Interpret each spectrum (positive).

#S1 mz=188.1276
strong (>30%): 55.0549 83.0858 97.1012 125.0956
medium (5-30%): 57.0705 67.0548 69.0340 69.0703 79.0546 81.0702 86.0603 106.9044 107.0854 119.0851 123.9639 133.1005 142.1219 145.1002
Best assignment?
Ion C9H18NO3+, likely [M+NH4]+ of C9H14O3; structure open. (p = 0.89). Retention time: 11.9 min.
Peak assignments: 55.0549 = C4H7+ | 57.0705 = C4H9+ | 67.0548 = C5H7+ | 69.0340 = C4H5O+ | 69.0703 = C5H9+ | 79.0546 = C6H7+ | 81.0702 = C6H9+ | 83.0858 = C6H11+ | 97.1012 = C7H13+ (loss of C2H5NO3) | 107.0854 = C8H11+ (loss of CH7NO3) | 125.0956 = C8H13O+ (loss of CH5NO2)

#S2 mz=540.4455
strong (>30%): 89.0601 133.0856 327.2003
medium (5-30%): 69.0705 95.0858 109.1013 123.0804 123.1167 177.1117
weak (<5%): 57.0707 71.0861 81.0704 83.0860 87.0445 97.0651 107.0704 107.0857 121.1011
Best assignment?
Tentatively CCCCCCCCCCCCCCOCCOCCOCCOCCOCCOCCOCCO or a related isomer (C28H58O8, [M+NH4]+). Class: Organooxygen compounds. (p = 0.57). Retention time: 11.9 min.
Peak assignments: 57.0707 = C4H9+ | 69.0705 = C5H9+ | 71.0861 = C5H11+ | 81.0704 = C6H9+ | 83.0860 = C6H11+ | 87.0445 = C4H7O2+ | 95.0858 = C7H11+ | 97.0651 = C6H9O+ | 107.0704 = C4H11O3+ | 107.0857 = C8H11+ | 109.1013 = C8H13+ | 123.1167 = C9H15+
Ranked candidates for C28H58O8 [M+NH4]+: CCCCCCCCCCCCCCOCCOCCOCCOCCOCCOCCOCCO, p=0.57 | not listed, p=0.43

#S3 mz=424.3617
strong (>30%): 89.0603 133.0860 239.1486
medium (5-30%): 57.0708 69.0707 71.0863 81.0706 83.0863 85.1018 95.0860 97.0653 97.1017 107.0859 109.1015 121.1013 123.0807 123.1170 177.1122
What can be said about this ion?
[M+NH4]+ of C22H46O6; probably Laureth-5, CCCCCCCCCCCCOCCOCCOCCOCCOCCO or a near isomer. Class: Organooxygen compounds. (p = 0.73). Retention time: 11.9 min.
Peak assignments: 57.0708 = C4H9+ | 69.0707 = C5H9+ | 71.0863 = C5H11+ | 81.0706 = C6H9+ | 83.0863 = C6H11+ | 85.1018 = C6H13+ | 95.0860 = C7H11+ | 97.0653 = C6H9O+ | 97.1017 = C7H13+ | 107.0859 = C8H11+ | 109.1015 = C8H13+ | 123.1170 = C9H15+
Ranked candidates for C22H46O6 [M+NH4]+: Laureth-5, CCCCCCCCCCCCOCCOCCOCCOCCOCCO, p=0.18 | CCCCCCCCCCC(C)OCCOCCOCCOCCOCCO, p=0.08 | CCCCCCCCCC(CC)OCCOCCOCCOCCOCCO, p=0.05 | not listed, p=0.69

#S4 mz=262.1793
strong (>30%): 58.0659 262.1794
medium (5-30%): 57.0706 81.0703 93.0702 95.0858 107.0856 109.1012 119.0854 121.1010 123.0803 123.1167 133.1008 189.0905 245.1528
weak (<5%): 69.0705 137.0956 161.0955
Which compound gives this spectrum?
Neutral losses: NH3 to 245.1528. Small ions: 123.1167 C9H15+, 119.0854 C9H11+, 109.1012 C8H13+, 107.0856 C8H11+, 95.0858 C7H11+, 93.0702 C7H9+, 81.0703 C6H9+, 69.0705 C5H9+, 58.0659 C3H8N+, 57.0706 C4H9+. Candidate ion formulas, none certain: C16H24NO2+ 0.27. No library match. Retention time: 12.0 min.

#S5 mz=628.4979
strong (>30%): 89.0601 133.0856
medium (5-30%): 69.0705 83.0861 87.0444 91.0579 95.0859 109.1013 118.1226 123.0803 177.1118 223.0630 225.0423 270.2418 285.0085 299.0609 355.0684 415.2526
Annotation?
Ion C32H70NO10+, likely [M+NH4]+ of C32H66O10; structure open. A better scan would help confirm this. (p = 0.71). Retention time: 11.9 min.
Peak assignments: 69.0705 = C5H9+ | 83.0861 = C6H11+ | 87.0444 = C4H7O2+ | 89.0601 = C4H9O2+ | 95.0859 = C7H11+ | 109.1013 = C8H13+ | 177.1118 = C8H17O4+
Ranked candidates for C32H66O10 [M+NH4]+: CCCCCCCCCCCCCCOCCOCCOCCOCCOCCOCCOCCOCCOCCO, p=0.30 | not listed, p=0.70

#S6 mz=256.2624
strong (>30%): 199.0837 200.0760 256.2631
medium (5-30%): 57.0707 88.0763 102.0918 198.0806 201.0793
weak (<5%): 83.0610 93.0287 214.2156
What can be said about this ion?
Tentative composition C16H34NO+. This spectrum alone may not be enough to confirm it. Retention time: 11.9 min.

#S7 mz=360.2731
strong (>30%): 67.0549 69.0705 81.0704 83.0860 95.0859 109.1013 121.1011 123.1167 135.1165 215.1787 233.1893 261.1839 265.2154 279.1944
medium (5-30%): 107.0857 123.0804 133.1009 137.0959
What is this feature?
Ion C19H38NO5+, likely [M+NH4]+ of C19H34O5; structure open. (p = 0.95). Retention time: 12.0 min.
Peak assignments: 67.0549 = C5H7+ | 69.0705 = C5H9+ | 81.0704 = C6H9+ | 83.0860 = C6H11+ | 95.0859 = C7H11+ | 107.0857 = C8H11+ | 109.1013 = C8H13+ | 123.1167 = C9H15+ | 135.1165 = C10H15+ | 137.0959 = C9H13O+

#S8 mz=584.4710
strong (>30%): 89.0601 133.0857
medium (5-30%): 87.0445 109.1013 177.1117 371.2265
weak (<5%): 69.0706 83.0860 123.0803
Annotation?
Tentatively CCCCCCCCCCCCCCOCCOCCOCCOCCOCCOCCOCCOCCO or a related isomer (C30H62O9, [M+NH4]+). Class: Organooxygen compounds. (p = 0.57). Retention time: 12.0 min.
Peak assignments: 69.0706 = C5H9+ | 83.0860 = C6H11+ | 87.0445 = C4H7O2+ | 89.0601 = C4H9O2+ | 109.1013 = C8H13+ | 177.1117 = C8H17O4+
Ranked candidates for C30H62O9 [M+NH4]+: CCCCCCCCCCCCCCOCCOCCOCCOCCOCCOCCOCCOCCO, p=0.57 | not listed, p=0.43

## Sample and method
Listed for the study as a whole: Synechococcus, environmental samples
Acquired on: Q Exactive
Method: Pos mode, MS2
Dataset: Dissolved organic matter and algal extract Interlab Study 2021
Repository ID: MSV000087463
